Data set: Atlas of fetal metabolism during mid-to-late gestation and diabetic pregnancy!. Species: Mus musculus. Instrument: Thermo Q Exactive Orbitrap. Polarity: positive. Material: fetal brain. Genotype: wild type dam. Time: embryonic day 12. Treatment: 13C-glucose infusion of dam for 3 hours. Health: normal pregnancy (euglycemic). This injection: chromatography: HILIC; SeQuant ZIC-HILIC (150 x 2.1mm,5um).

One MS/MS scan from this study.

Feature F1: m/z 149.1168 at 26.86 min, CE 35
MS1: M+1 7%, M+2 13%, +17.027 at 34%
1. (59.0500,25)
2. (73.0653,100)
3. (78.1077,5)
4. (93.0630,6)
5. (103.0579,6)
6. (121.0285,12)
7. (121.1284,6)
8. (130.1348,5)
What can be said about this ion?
Composition C7H17O3+; not identified further. Likely class: Organooxygen compounds. A better scan would help confirm this.
Peak assignments: 73.0653 C4H9O+ | 59.0500 C3H7O+
Chance of each structure for C7H16O3 [M+H]+: 6% 1-(1-methoxypropan-2-yloxy)propan-2-ol, COCC(C)OCC(C)O | 4% 2-(1-methoxypropoxy)propan-1-ol, CCC(OC)OC(C)CO | 90% other
